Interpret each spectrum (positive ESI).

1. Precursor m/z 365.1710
(136.0761 11.7)(C8H10NO+) (173.0966 11.3)(C12H13O+) (213.0914 10.7)
(288.1252 14.2)(C16H18NO4+ (C2H7NO2 lost)) (301.1133 11.4) (305.1502 11.5)
(316.1202 12.7)(C17H18NO5+ (CH7NO lost)) (333.1088 13.1) (333.1467 27.8)(C17H21N2O5+ (CH4O lost))
(334.1320 11.0) (347.1219 15.3) (347.1614 26.5)
(348.1475 21.2)(C18H22NO6+ (NH3 lost)) (365.1732 100.0)(precursor)
Call: Best ion formula, uncertain: C18H25N2O6+. (p = 0.82). RT = 4.6 min

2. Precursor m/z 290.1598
(86.0975 10.5) (101.0605 27.7)(C5H9O2+) (109.0656 20.9)(C7H9O+)
(111.0448 16.7)(C6H7O2+) (121.1018 10.9) (123.0810 8.9)
(127.0760 33.7)(C7H11O2+) (139.1123 21.2)(C9H15O+) (167.1072 17.8)(C10H15O2+)
(169.0865 100.0)(C9H13O3+) (185.1178 15.6)(C10H17O3+) (227.1280 24.2)
(257.1291 8.1) (273.1271 16.6)
Call: C13H24NO6+; most likely C13H20O6 as [M+NH4]+. No structure assigned. (p = 0.89). RT = 4.6 min.
Possible structures for C13H20O6 [M+NH4]+ (probability): 6,8-dioxotridecanedioic acid, O=C(O)CCCCC(=O)CC(=O)CCCCC(=O)O, p=0.05; CCC1CC(=O)OC(C)CC(=O)OC(C)CC(=O)O1, p=0.03; CC(C)(CC(=O)CC(=O)CC(C)(C)C(=O)O)C(=O)O (in silico), p=0.03; not listed, p=0.89

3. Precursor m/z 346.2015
(83.0502 2.9)(C5H7O+) (86.0974 3.7)(C5H12N+) (101.0606 2.6)(C5H9O2+)
(109.0657 3.1)(C7H9O+) (121.0655 2.5)(C8H9O+) (123.0811 2.7)
(135.0811 3.0) (242.1758 3.8)(C13H24NO3+) (245.1576 3.0)
(287.1370 2.7) (301.1501 2.9) (315.1344 4.2)
(329.1515 3.7) (346.2021 100.0)(precursor)
Call: Best ion formula, uncertain: C20H28NO4+. (p = 0.64). RT = 4.6 min

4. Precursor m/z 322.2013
(84.0454 24.2)(C4H6NO+) (116.0714 3.0) (120.0815 100.0)(C8H10N+)
(121.0655 7.2)(C8H9O+) (131.0497 3.7) (144.0661 8.8)(C6H10NO3+)
(163.0758 5.7)(C10H11O2+) (180.1025 52.6)(C10H14NO2+) (186.0919 4.9)
(246.1131 5.2) (291.1340 3.9) (306.1344 5.9)
(322.2016 31.3)(precursor)
Call: C18H28NO4+; most likely C18H27NO4 as [M+H]+. No structure assigned. Class: Carboxylic acids and derivatives. (p = 0.87). RT = 4.6 min

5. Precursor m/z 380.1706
(86.0974 40.7)(C5H12N+) (120.0816 44.7)(C8H10N+) (136.0763 64.7)(C8H10NO+)
(173.0966 40.4)(C12H13O+) (187.1123 39.0)(C13H15O+) (215.1066 43.3)
(347.1242 58.0) (348.1471 49.3)(C18H22NO6+ (CH4O lost)) (349.1403 66.1)
(361.1367 39.6) (362.1260 48.5) (362.1622 57.0)(C19H24NO6+ (H2O lost))
(363.1535 69.6) (380.1702 100.0)(precursor)
Call: Best ion formula, uncertain: C19H26NO7+. (p = 0.80). RT = 4.6 min.
Possible structures for C19H22O7 [M+NH4]+ (probability): C=C(C)C(=O)OC1C=C(C=O)CCCC2(CO2)C(O)C2OC(=O)C(=C)C12, p=0.13; C=C(C)C(=O)OC1CC2(C)OC(CC2=O)C(=C)C(O)C2OC(=O)C(=C)C12, p=0.04; not listed, p=0.83

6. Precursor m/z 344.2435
(60.0819 10.2)(C3H10N+) (84.0818 11.8)(C5H10N+) (85.0659 13.3)(C5H9O+)
(86.0974 12.8)(C5H12N+) (101.0242 17.8)(C4H5O3+) (145.0502 20.7)(C6H9O4+)
(158.0731 32.9)(C11H10O+•) (159.0812 37.5)(C11H11O+) (204.0795 13.0)
(204.1237 20.5)(C9H18NO4+) (242.1758 50.4) (244.1552 100.0)(C12H22NO4+)
(284.9955 25.0) (344.2444 72.8)(precursor)
Call: Best ion formula, uncertain: C18H34NO5+. (p = 0.75). RT = 4.7 min

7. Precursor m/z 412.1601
(69.0346 56.7)(C4H5O+) (83.0502 27.8)(C5H7O+) (85.0294 100.0)(C4H5O2+)
(91.0222 33.1) (99.0450 26.6)(C5H7O2+) (109.0656 26.3)(C7H9O+)
(113.0242 41.2)(C5H5O3+) (185.0273 58.2) (203.0382 68.9)
(215.1074 29.5)(C14H15O2+) (331.1183 24.5) (349.1302 25.5)(C18H21O7+ (CH5NO2 lost))
(394.1501 37.7) (395.1330 25.0)
Call: Best ion formula, uncertain: C19H26NO9+. (p = 0.56). RT = 4.7 min

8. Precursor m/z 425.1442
(83.0502 41.1)(C5H7O+) (95.0501 35.3)(C6H7O+) (109.0657 45.7)(C7H9O+)
(144.0661 100.0) (173.0967 35.0)(C12H13O+) (201.0921 36.3)(C13H13O2+)
(213.0918 36.6)(C14H13O2+) (259.0959 35.3) (301.1090 39.5)(C17H17O5+)
(347.1176 39.2) (361.1310 45.3)(C19H21O7+ (CH2O2 + H2O lost)) (393.1218 45.4)(C19H21O9+ (CH4O lost))
(407.1350 60.9) (407.1832 37.3)
Call: The ion is C20H25O10+. (p = 0.97). RT = 4.7 min

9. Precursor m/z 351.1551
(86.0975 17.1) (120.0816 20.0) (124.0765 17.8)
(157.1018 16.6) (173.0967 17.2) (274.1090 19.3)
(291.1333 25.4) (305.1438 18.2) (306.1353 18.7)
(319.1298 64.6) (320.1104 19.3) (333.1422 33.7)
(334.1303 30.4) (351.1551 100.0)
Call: Losses from the precursor: NH3 to 334.1303, CH3NO to 306.1353. By mass alone: 124.0765 C7H10NO+, 120.0816 C8H10N+, 86.0975 C5H12N+. Possible markers: 120.0816 (phenylalanine immonium), 86.0975 (leucine or isoleucine immonium). RT = 4.7 min

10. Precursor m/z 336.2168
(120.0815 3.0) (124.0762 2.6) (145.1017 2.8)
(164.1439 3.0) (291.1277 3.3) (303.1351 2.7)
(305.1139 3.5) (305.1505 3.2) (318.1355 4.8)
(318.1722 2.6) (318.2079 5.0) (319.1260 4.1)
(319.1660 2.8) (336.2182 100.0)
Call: The ion is C19H30NO4+. RT = 4.7 min

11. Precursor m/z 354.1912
(161.0965 17.8)(C11H13O+) (173.0965 18.0)(C12H13O+) (187.1124 19.1)(C13H15O+)
(189.0914 20.0)(C12H13O2+) (203.1068 18.6) (245.1170 18.1)
(276.1246 20.7)(C15H18NO4+ (C3H10O2 lost)) (294.1711 39.6) (304.1194 18.5)
(321.1458 19.5) (322.1303 23.8) (336.1458 37.1)
(337.1353 22.5) (354.1920 100.0)(precursor)
Call: Best ion formula, uncertain: C18H28NO6+. (p = 0.72). RT = 4.7 min

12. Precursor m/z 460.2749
(59.0503 24.4)(C3H7O+) (72.0818 3.2) (86.0975 8.4)
(87.0451 5.3)(C4H7O2+) (89.0607 41.5)(C4H9O2+) (117.0554 100.0)(C5H9O3+)
(118.0587 3.5) (133.0865 23.6) (161.0816 9.0)(C7H13O4+)
(177.1132 6.3)(C8H17O4+)
Call: Likely COC(=O)COCCOCCOCCOCCOCCOCCOCCOCCO (C19H38O11, [M+NH4]+). Class: Carboxylic acids and derivatives. (p = 0.71). RT = 4.7 min.
Possible structures for C19H38O11 [M+NH4]+ (probability): COC(=O)COCCOCCOCCOCCOCCOCCOCCOCCO, p=0.71; O=C(O)CCOCCOCCOCCOCCOCCOCCOCCOCCO, p=0.05; not listed, p=0.24

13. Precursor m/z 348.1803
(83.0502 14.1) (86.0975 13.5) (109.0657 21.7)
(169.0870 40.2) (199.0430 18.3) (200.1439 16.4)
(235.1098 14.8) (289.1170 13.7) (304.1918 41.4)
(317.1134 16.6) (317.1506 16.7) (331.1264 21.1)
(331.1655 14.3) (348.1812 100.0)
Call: Best ion formula, uncertain: C19H26NO5+. RT = 4.7 min

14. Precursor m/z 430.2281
(59.0503 23.4)(C3H7O+) (86.0975 7.0) (87.0451 15.9)(C4H7O2+)
(89.0607 7.2)(C4H9O2+) (95.0501 4.2)(C6H7O+) (103.0399 48.7)(C4H7O3+)
(103.0762 7.5)(C5H11O2+) (117.0554 100.0)(C5H9O3+) (133.0864 3.6)
(147.0661 4.2)(C6H11O4+) (161.0819 7.9)(C7H13O4+) (372.8589 4.0)
(395.1338 3.7) (430.2272 20.1)(precursor)
Call: Tentatively COC(=O)COCCOCCOCCOCCOCCOCCOCC(=O)O (C17H32O11, [M+NH4]+). (p = 0.53). RT = 4.7 min.
Possible structures for C17H32O11 [M+NH4]+ (probability): COC(=O)COCCOCCOCCOCCOCCOCCOCC(=O)O, p=0.53; not listed, p=0.47

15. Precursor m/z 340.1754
(80.0505 17.0)(C5H6N+) (88.0403 86.4)(C3H6NO2+) (95.0864 44.9)(C7H11+)
(102.0558 16.1)(C4H8NO2+) (119.0861 15.6)(C9H11+) (161.0966 20.2)(C11H13O+)
(175.1124 14.5)(C12H15O+) (191.1071 16.2)(C12H15O2+) (202.1232 23.6)(C13H16NO+)
(203.1073 18.4)(C13H15O2+) (248.1290 16.3)(C14H18NO3+ (C3H8O3 lost)) (262.1448 13.9)(C15H20NO3+ (C2H6O3 lost))
(280.1552 67.0) (340.1765 100.0)(precursor)
Call: C17H26NO6+; most likely C17H25NO6 as [M+H]+. No structure assigned. Class: Carboxylic acids and derivatives. (p = 0.80). RT = 4.7 min

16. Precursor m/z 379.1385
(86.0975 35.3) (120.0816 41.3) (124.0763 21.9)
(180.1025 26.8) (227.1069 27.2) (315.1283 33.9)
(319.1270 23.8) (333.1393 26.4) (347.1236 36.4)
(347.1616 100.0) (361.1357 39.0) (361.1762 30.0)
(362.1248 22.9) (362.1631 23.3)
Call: By mass alone: 124.0763 C7H10NO+, 120.0816 C8H10N+, 86.0975 C5H12N+. Possible markers: 120.0816 (phenylalanine immonium), 86.0975 (leucine or isoleucine immonium). RT = 4.7 min

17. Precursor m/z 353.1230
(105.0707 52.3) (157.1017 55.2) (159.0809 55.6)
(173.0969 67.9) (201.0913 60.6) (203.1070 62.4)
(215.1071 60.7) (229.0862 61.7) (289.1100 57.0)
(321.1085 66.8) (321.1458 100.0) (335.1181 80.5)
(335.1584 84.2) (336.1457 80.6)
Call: C17H21O8+; most likely C17H20O8 as [M+H]+. No structure assigned. RT = 4.8 min

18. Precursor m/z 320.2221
(157.1016 3.3)(C12H13+) (159.0809 3.4)(C11H11O+) (187.1123 3.4)(C13H15O+)
(215.1056 2.9) (229.1210 2.9) (260.2020 8.8)(C17H26NO+ (C2H4O2 lost))
(261.1228 4.0) (288.1252 3.2) (288.1971 3.6)(C18H26NO2+ (CH4O lost))
(289.1193 7.7) (289.1561 3.6) (302.1419 3.4)
(303.1316 4.6) (320.2233 100.0)(precursor)
Call: Best ion formula, uncertain: C19H30NO3+. (p = 0.75). RT = 4.8 min

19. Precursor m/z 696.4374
(70.0662 3.7) (86.0975 3.9) (87.0451 16.7)(C4H7O2+)
(89.0607 100.0)(C4H9O2+) (107.0713 3.4) (131.0708 5.1)(C6H11O3+)
(133.0865 62.3) (177.1129 18.0)(C8H17O4+)
Call: Likely HO-PEG15-OH, OCCOCCOCCOCCOCCOCCOCCOCCOCCOCCOCCOCCOCCOCCOCCO (C30H62O16, [M+NH4]+). Class: Organooxygen compounds. (p = 0.87). RT = 4.8 min.
Possible structures for C30H62O16 [M+NH4]+ (probability): HO-PEG15-OH, OCCOCCOCCOCCOCCOCCOCCOCCOCCOCCOCCOCCOCCOCCOCCO, p=0.87; not listed, p=0.13

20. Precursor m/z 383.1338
(109.0657 86.2)(C7H9O+) (159.0811 80.3)(C11H11O+) (173.0966 79.7)(C12H13O+)
(189.0916 75.6)(C12H13O2+) (201.0917 91.9)(C13H13O2+) (203.1074 76.2)(C13H15O2+)
(215.1075 91.9)(C14H15O2+) (231.1015 78.3) (259.0961 81.9)
(273.1149 76.6)(C16H17O4+) (305.1065 78.3) (319.1216 90.8)
(364.1399 87.3) (365.1290 100.0)
Call: C18H23O9+; most likely C18H22O9 as [M+H]+. No structure assigned. (p = 0.91). RT = 4.8 min

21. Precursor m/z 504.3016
(59.0503 25.2)(C3H7O+) (70.0662 4.5) (83.0502 3.5)
(86.0974 6.2) (87.0450 5.8)(C4H7O2+) (89.0607 41.1)(C4H9O2+)
(95.0500 3.8) (109.0655 3.7) (116.0714 3.2)
(117.0554 100.0)(C5H9O3+) (133.0865 26.7) (161.0815 8.4)(C7H13O4+)
(177.1128 6.1)(C8H17O4+) (487.1593 3.5)
Call: Likely COC(=O)COCCOCCOCCOCCOCCOCCOCCOCCOCCO (C21H42O12, [M+NH4]+). Class: Carboxylic acids and derivatives. (p = 0.75). RT = 4.9 min.
Possible structures for C21H42O12 [M+NH4]+ (probability): COC(=O)COCCOCCOCCOCCOCCOCCOCCOCCOCCO, p=0.75; not listed, p=0.25

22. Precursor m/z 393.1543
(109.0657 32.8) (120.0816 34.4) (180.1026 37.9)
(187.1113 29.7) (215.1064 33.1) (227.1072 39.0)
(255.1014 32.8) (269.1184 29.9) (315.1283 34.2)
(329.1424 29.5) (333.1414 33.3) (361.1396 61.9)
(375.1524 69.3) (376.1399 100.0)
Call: By mass alone: 120.0816 C8H10N+, 109.0657 C7H9O+. Possible markers: 120.0816 (phenylalanine immonium). RT = 4.9 min

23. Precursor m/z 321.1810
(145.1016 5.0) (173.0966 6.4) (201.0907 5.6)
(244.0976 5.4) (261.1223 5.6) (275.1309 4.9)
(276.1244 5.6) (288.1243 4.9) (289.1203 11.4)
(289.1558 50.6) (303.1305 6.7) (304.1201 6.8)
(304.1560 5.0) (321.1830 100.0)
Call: Losses from the precursor: CH4O to 289.1558, C2H7N to 276.1244. RT = 4.9 min

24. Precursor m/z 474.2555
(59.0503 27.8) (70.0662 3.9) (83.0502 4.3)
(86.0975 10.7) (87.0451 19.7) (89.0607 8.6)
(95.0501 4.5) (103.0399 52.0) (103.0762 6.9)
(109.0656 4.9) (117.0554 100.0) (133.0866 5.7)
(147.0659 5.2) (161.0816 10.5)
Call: By mass alone: 147.0659 C6H11O4+, 117.0554 C5H9O3+, 103.0762 C5H11O2+, 103.0399 C4H7O3+, 89.0607 C4H9O2+, 87.0451 C4H7O2+, 86.0975 C5H12N+. Candidate ion formulas, none certain: C19H40NO12+ (79% of fragment height). RT = 4.9 min

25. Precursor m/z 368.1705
(109.0656 51.2)(C7H9O+) (173.0966 64.9)(C12H13O+) (189.0914 55.7)(C12H13O2+)
(201.0915 63.0)(C13H13O2+) (203.1070 51.8) (215.1072 54.0)
(333.1347 53.4)(C18H21O6+ (H2O + NH3 lost)) (335.1245 61.4) (336.1092 57.5)
(337.1401 57.4) (350.1255 71.2) (350.1613 63.8)(C18H24NO6+ (H2O lost))
(351.1490 59.4) (368.1718 100.0)(precursor)
Call: The ion is C18H26NO7+. (p = 1.00). RT = 4.9 min

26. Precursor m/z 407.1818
(70.0663 37.5)(C4H8N+) (86.0975 34.2)(C5H12N+) (120.0816 23.9)(C8H10N+)
(227.1073 26.2)(C15H15O2+) (231.0779 28.4)(C12H11N2O3+) (329.1098 25.4)
(331.1293 49.9) (347.1219 29.3) (375.1178 31.9)
(375.1579 34.2)(C19H23N2O6+ (CH4O lost)) (389.1311 30.4) (389.1698 35.6)
(390.1589 32.2) (407.1823 100.0)(precursor)
Call: Best ion formula, uncertain: C20H27N2O7+. Another ion of the same compound would help confirm this. (p = 0.81). RT = 5.0 min

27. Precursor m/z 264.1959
(58.0663 13.2)(C3H8N+) (59.0503 3.3)(C3H7O+) (69.0709 5.0)(C5H9+)
(91.0551 72.2)(C7H7+) (92.0584 3.2) (119.0863 3.4)(C9H11+)
(129.0917 4.1)(C7H13O2+) (159.0811 3.2) (172.1337 33.6)(C9H18NO2+ (C7H8 lost))
(219.1006 3.0) (231.1499 5.7) (232.0968 2.5)
(233.1293 4.3) (264.1968 100.0)(precursor)
Call: C16H26NO2+; most likely C16H26NO2 as [M]+. No structure assigned. Class: Benzene and substituted derivatives. (p = 0.87). RT = 5.0 min

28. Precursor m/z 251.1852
(57.0346 4.6)(C3H5O+) (59.0503 100.0)(C3H7O+) (117.0917 10.8)(C6H13O2+)
(251.1831 7.1)
Call: Tentatively Tetrapropylene glycol, CC(O)COC(C)COC(C)COC(C)CO (C12H26O5, [M+H]+). Class: Organooxygen compounds. (p = 0.53). RT = 5.0 min.
Possible structures for C12H26O5 [M+H]+ (probability): Tetrapropylene glycol, CC(O)COC(C)COC(C)COC(C)CO, p=0.53; CC(O)COCC(C)OC(C)COCC(C)O, p=0.07; 1-[2-[2-(2-hydroxypropoxy)propoxy]propoxy]propan-2-ol, CC(O)COCC(C)OCC(C)OCC(C)O, p=0.06; 3-[3-[3-(3-hydroxypropoxy)propoxy]propoxy]propan-1-ol, OCCCOCCCOCCCOCCCO, p=0.04; not listed, p=0.30

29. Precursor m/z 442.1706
(69.0346 74.9)(C4H5O+) (83.0502 94.9)(C5H7O+) (86.0974 100.0)
(95.0501 86.7)(C6H7O+) (109.0656 96.5)(C7H9O+) (111.0448 76.9)(C6H7O2+)
(121.0657 78.4)(C8H9O+) (135.0811 74.0) (159.0809 80.4)(C11H11O+)
(201.0911 78.0) (231.1013 76.4) (301.1085 76.7)(C17H17O5+)
(347.1144 76.0)(C18H19O7+ (C2H9NO3 lost)) (407.1307 88.6)
Call: Best ion formula, uncertain: C20H28NO10+. (p = 0.80). RT = 5.0 min

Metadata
Source given for the study: environmental samples
Preparation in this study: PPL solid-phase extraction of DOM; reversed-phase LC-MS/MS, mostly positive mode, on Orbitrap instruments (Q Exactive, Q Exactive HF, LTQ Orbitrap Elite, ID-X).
Sample: method: laboratory 12; extract: PPL solid-phase extraction; material: algae extract 5% in marine DOM
Title: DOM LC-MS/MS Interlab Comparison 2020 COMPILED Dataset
